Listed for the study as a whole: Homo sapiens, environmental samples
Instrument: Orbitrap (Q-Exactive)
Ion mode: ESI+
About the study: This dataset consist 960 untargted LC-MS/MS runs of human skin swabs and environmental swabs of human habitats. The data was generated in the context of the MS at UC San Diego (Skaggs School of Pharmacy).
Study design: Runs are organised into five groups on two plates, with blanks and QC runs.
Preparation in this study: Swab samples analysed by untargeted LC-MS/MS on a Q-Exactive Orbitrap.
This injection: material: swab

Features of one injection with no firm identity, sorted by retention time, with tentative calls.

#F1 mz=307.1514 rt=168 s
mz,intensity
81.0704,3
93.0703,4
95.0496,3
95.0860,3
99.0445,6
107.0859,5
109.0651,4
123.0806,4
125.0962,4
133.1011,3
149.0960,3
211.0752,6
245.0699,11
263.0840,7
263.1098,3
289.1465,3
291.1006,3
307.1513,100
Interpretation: Likely formula C15H24O5 ([M+Na]+, ion C15H24NaO5+).
Annotated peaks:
81.0704: C6H9+
93.0703: C7H9+
95.0496: C6H7O+
95.0860: C7H11+
99.0445: C5H7O2+
107.0859: C8H11+
109.0651: C7H9O+
123.0806: C8H11O+
125.0962: C8H13O+
133.1011: C10H13+
149.0960: C10H13O+
307.1513: C15H24NaO5+ precursor

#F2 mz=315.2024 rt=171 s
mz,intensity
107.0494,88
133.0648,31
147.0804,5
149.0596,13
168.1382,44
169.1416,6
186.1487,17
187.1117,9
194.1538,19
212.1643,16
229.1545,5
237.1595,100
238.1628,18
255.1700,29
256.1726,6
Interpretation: Best ion formula, uncertain: C14H27N4O4+. The call may need more than this one scan.
Annotated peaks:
107.0494: C7H7O+
133.0648: C9H9O+
147.0804: C10H11O+
149.0596: C9H9O2+
168.1382: C10H18NO+
186.1487: C10H20NO2+
194.1538: C12H20NO+
212.1643: C12H22NO2+
229.1545: C11H21N2O3+ (C3H6N2O lost)
237.1595: C13H21N2O2+ (CH6N2O2 lost)
255.1700: C13H23N2O3+ (CH4N2O lost)

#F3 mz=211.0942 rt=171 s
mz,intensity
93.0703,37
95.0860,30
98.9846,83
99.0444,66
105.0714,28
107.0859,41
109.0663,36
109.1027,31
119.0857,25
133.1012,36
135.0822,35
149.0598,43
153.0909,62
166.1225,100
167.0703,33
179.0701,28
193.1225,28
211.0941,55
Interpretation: Best ion formula, uncertain: C9H16NaO4+. A better scan would help confirm this.

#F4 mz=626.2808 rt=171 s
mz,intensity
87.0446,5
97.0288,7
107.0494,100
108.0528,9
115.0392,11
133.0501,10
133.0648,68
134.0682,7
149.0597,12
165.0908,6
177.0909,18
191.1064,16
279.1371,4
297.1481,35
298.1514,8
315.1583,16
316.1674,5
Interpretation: Tentatively O=C(CCc1ccc(O)cc1)CC(CCc1ccc(O)cc1)OC1OCC(O)C(OC2OC(CO)C(O)C(O)C2O)C1O or a related isomer (C30H40O13, [M+NH4]+). Likely class: Diarylheptanoids.
Annotated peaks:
87.0446: C4H7O2+
97.0288: C5H5O2+
107.0494: C7H7O+
115.0392: C5H7O3+
133.0501: C5H9O4+
133.0648: C9H9O+
149.0597: C9H9O2+
165.0908: C10H13O2+
177.0909: C11H13O2+
191.1064: C12H15O2+
297.1481: C19H21O3+
315.1583: C19H23O4+
Candidates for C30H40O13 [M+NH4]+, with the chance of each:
O=C(CCc1ccc(O)cc1)CC(CCc1ccc(O)cc1)OC1OC(CO)C(O)C(O)C1OC1OCC(O)(CO)C1O: 0.05
O=C(CCc1ccc(O)cc1)CC(CCc1ccc(O)cc1)OC1OC(COC2OC(CO)C(O)C2O)C(O)C(O)C1O: 0.04
O=C(CCc1ccc(O)cc1)CC(CCc1ccc(O)cc1)OC1OC(COC2OCC(O)(CO)C2O)C(O)C(O)C1O: 0.04
O=C(CCc1ccc(O)cc1)CC(CCc1ccc(O)cc1)OC1OCC(O)C(OC2OC(CO)C(O)C(O)C2O)C1O: 0.03
something else: 0.84

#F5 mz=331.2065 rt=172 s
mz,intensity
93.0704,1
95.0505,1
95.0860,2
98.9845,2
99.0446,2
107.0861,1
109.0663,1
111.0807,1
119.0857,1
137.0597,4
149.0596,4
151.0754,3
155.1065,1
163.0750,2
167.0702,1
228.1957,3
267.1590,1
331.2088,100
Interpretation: Fragments with one fitting formula: 155.1065 C9H15O2+, 119.0857 C9H11+, 111.0807 C7H11O+, 107.0861 C8H11+, 99.0446 C5H7O2+, 95.0860 C7H11+, 93.0704 C7H9+.

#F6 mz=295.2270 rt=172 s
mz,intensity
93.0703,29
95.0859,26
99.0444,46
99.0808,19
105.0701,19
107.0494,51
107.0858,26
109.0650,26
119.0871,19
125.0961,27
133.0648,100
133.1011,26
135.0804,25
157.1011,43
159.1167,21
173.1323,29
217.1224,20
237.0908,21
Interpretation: Likely formula C18H30O3 ([M+H]+, ion C18H31O3+).
Annotated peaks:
93.0703: C7H9+
95.0859: C7H11+
99.0444: C5H7O2+
99.0808: C6H11O+
105.0701: C8H9+
107.0494: C7H7O+
107.0858: C8H11+
109.0650: C7H9O+
125.0961: C8H13O+
133.0648: C9H9O+
133.1011: C10H13+
135.0804: C9H11O+
157.1011: C12H13+
159.1167: C12H15+

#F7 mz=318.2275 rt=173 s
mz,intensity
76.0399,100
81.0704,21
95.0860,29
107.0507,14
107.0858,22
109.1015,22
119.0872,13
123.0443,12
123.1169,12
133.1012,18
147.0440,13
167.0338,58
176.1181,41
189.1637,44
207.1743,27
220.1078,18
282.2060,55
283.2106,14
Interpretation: Best ion formula, uncertain: C16H32NO5+.
Annotated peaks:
76.0399: C2H6NO2+
81.0704: C6H9+
95.0860: C7H11+
107.0858: C8H11+
109.1015: C8H13+
123.0443: C7H7O2+
123.1169: C9H15+
133.1012: C10H13+
147.0440: C9H7O2+
189.1637: C14H21+
207.1743: C14H23O+
282.2060: C16H28NO3+ (2 H2O lost)

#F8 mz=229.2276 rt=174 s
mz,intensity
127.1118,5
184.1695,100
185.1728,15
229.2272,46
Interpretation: Likely N-[3-(dimethylamino)propyl]octanamide, CCCCCCCC(=O)NCCCN(C)C (C13H28N2O, [M+H]+). Likely class: Fatty Acyls.
Annotated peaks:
127.1118: C8H15O+
184.1695: C11H22NO+ (C2H7N lost)
229.2272: C13H29N2O+ precursor
Candidates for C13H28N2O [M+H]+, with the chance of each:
N-[3-(dimethylamino)propyl]octanamide, CCCCCCCC(=O)NCCCN(C)C: 0.78
something else: 0.22

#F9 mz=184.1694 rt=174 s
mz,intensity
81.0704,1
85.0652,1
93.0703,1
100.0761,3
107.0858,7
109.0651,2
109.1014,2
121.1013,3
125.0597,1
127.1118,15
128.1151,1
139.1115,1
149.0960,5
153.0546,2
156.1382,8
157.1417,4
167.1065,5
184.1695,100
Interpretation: Best ion formula, uncertain: C11H22NO+. May be an in-source fragment.
Annotated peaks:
81.0704: C6H9+
85.0652: C5H9O+ (C6H13N lost)
93.0703: C7H9+ (C4H13NO lost)
100.0761: C5H10NO+ (C6H12 lost)
107.0858: C8H11+ (C3H11NO lost)
109.1014: C8H13+ (C3H9NO lost)
121.1013: C9H13+ (C2H9NO lost)
127.1118: C8H15O+ (C3H7N lost)
139.1115: C9H15O+ (C2H7N lost)
156.1382: C9H18NO+ (C2H4 lost)
184.1695: C11H22NO+ precursor

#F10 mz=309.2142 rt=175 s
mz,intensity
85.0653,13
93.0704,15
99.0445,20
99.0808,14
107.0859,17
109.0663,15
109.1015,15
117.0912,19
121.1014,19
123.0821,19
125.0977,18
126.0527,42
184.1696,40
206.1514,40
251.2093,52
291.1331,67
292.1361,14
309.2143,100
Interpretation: The ion is C15H30N2NaO3+. Likely class: Carboxylic acids and derivatives. This ion alone may not settle the call.
Annotated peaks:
85.0653: C5H9O+
93.0704: C7H9+
99.0445: C5H7O2+
99.0808: C6H11O+
107.0859: C8H11+
109.1015: C8H13+
117.0912: C6H13O2+
121.1014: C9H13+
126.0527: C4H9NNaO2+
184.1696: C11H22NO+
206.1514: C11H21NNaO+
251.2093: C13H28N2NaO+ (C2H2O2 lost)
309.2143: C15H30N2NaO3+ precursor

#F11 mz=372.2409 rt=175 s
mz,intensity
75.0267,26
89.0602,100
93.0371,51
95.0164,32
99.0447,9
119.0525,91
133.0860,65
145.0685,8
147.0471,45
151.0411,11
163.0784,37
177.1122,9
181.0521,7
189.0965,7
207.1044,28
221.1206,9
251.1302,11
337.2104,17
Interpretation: Fragments with one fitting formula: 133.0860 C6H13O3+, 99.0447 C5H7O2+, 89.0602 C4H9O2+. Commonly read as 133.0860 (polyethylene glycol unit), 89.0602 (polyethylene glycol unit), though other structures fit.

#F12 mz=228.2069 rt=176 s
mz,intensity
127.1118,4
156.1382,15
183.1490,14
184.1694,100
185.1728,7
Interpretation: Best ion formula, uncertain: C12H26N3O+. A better scan would help confirm this.
Annotated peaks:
127.1118: C8H15O+
156.1382: C9H18NO+ (C3H8N2 lost)
183.1490: C10H19N2O+ (C2H7N lost)
184.1694: C11H22NO+ (CH4N2 lost)

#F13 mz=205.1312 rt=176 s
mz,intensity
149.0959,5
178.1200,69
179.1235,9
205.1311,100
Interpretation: Best ion formula, uncertain: C10H18N2NaO+.
Annotated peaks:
149.0959: C10H13O+ (H5N2Na lost)
178.1200: C9H17NNaO+ (HCN lost)
205.1311: C10H18N2NaO+ precursor

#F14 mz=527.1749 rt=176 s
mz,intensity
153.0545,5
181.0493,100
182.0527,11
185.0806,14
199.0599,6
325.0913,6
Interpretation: Tentatively COc1cc(C(=O)OCC2OC(Oc3cc(OC)c(OC)c(OC)c3)C(O)C(O)C2O)cc(OC)c1O or a related isomer (C24H30O13, [M+H]+). Likely class: Tannins.
Annotated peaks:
153.0545: C8H9O3+
181.0493: C9H9O4+
185.0806: C9H13O4+
199.0599: C9H11O5+
325.0913: C15H17O8+
Candidates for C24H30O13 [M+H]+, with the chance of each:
COc1cc(C(=O)OCC2OC(Oc3cc(OC)c(OC)c(OC)c3)C(O)C(O)C2O)cc(OC)c1O: 0.12
COc1cc(OC)c(OC2OC(COC(=O)c3cc(OC)c(O)c(OC)c3)C(O)C(O)C2O)c(OC)c1 (in silico): 0.04
something else: 0.84

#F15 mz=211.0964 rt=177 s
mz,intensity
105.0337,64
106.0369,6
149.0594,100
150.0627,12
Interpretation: Likely 2-(2-Hydroxyethoxy)ethyl benzoate, O=C(OCCOCCO)c1ccccc1 (C11H14O4, [M+H]+). Likely class: Benzene and substituted derivatives.
Annotated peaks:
105.0337: C7H5O+ benzoyl
149.0594: C9H9O2+ (C2H6O2 lost)
Candidates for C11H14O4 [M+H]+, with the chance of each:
2-(2-Hydroxyethoxy)ethyl benzoate, O=C(OCCOCCO)c1ccccc1: 0.76
something else: 0.24

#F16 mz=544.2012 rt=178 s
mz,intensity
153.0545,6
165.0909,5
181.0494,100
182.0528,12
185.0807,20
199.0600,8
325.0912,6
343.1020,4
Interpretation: Tentatively COc1cc(C(=O)OCC2OC(Oc3cc(OC)c(OC)c(OC)c3)C(O)C(O)C2O)cc(OC)c1O or a related isomer (C24H30O13, [M+NH4]+). Likely class: Tannins.
Annotated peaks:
153.0545: C8H9O3+
165.0909: C10H13O2+
181.0494: C9H9O4+
185.0807: C9H13O4+
199.0600: C9H11O5+
325.0912: C15H17O8+
343.1020: C15H19O9+
Candidates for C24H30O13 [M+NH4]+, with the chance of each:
COc1cc(C(=O)OCC2OC(Oc3cc(OC)c(OC)c(OC)c3)C(O)C(O)C2O)cc(OC)c1O: 0.38
something else: 0.62

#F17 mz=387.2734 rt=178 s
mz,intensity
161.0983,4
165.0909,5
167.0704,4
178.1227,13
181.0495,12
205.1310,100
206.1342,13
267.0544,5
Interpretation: The ion is C20H36N4NaO2+. A better scan would help confirm this.
Annotated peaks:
165.0909: C10H13O2+
178.1227: C11H16NO+
205.1310: C10H18N2NaO+

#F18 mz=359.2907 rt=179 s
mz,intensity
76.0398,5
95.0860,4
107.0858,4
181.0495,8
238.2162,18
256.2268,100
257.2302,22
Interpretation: Tentative formulas, best first: C19H39N2O4+ (80% of fragment height).

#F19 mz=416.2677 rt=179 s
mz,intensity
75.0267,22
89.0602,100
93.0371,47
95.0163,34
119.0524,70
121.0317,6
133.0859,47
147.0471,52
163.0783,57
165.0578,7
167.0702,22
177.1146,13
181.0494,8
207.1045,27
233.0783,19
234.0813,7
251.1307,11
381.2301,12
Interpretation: Precursor loses H2O + NH3 to 381.2301. Fragments with one fitting formula: 133.0859 C6H13O3+, 89.0602 C4H9O2+. Commonly read as 133.0859 (polyethylene glycol unit), 89.0602 (polyethylene glycol unit), though other structures fit.

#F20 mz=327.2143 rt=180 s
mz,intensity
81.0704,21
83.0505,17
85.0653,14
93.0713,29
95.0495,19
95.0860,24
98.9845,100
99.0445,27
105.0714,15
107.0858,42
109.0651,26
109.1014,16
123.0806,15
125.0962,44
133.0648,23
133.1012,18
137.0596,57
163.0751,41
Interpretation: Fragments with one fitting formula: 133.1012 C10H13+, 125.0962 C8H13O+, 123.0806 C8H11O+, 109.1014 C8H13+, 109.0651 C7H9O+, 107.0858 C8H11+, 99.0445 C5H7O2+, 95.0860 C7H11+, 95.0495 C6H7O+, 85.0653 C5H9O+, 81.0704 C6H9+. Tentative formulas, best first: C16H32NaO5+ (80% of fragment height).

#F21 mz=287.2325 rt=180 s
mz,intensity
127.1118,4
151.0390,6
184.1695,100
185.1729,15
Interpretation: Likely carboxymethyl-dimethyl-[3-(octanoylamino)propyl]azanium, CCCCCCCC(=O)NCCC[N+](C)(C)CC(=O)[O-] (C15H30N2O3, [M+H]+). Likely class: Carboxylic acids and derivatives.
Annotated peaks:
127.1118: C8H15O+
184.1695: C11H22NO+
Candidates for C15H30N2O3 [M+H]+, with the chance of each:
carboxymethyl-dimethyl-[3-(octanoylamino)propyl]azanium, CCCCCCCC(=O)NCCC[N+](C)(C)CC(=O)[O-]: 0.73
something else: 0.27

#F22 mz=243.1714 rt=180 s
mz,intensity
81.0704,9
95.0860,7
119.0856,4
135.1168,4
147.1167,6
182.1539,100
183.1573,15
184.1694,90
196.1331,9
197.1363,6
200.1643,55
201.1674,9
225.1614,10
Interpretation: Fragments with one fitting formula: 147.1167 C11H15+, 95.0860 C7H11+, 81.0704 C6H9+.

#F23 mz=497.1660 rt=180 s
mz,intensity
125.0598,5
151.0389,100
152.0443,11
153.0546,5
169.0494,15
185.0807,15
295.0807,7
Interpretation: Tentatively COc1cc(C(=O)OCC2OC(Oc3cc(OC)c(OC)c(OC)c3)C(O)C(O)C2O)ccc1O or a related isomer (C23H28O12, [M+H]+). Likely class: Tannins.
Annotated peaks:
125.0598: C7H9O2+
151.0389: C8H7O3+
153.0546: C8H9O3+
169.0494: C8H9O4+
185.0807: C9H13O4+
295.0807: C14H15O7+
Candidates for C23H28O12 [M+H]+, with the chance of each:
COc1cc(C(=O)OCC2OC(Oc3cc(OC)c(OC)c(OC)c3)C(O)C(O)C2O)ccc1O: 0.53
something else: 0.47

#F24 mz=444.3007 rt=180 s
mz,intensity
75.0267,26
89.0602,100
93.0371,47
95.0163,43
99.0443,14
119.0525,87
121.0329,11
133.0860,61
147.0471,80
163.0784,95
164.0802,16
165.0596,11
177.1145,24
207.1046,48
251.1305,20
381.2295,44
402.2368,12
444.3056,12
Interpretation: Fragments with one fitting formula: 133.0860 C6H13O3+, 99.0443 C5H7O2+, 89.0602 C4H9O2+. Commonly read as 133.0860 (polyethylene glycol unit), 89.0602 (polyethylene glycol unit), though other structures fit.

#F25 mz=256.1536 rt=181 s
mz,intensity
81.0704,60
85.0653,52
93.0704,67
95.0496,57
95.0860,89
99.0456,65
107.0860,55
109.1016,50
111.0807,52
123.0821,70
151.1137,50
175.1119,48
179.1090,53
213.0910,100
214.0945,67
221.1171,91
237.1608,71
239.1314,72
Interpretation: The ion is C13H22NO4+. Much of the strong signal is not assigned to this ion.
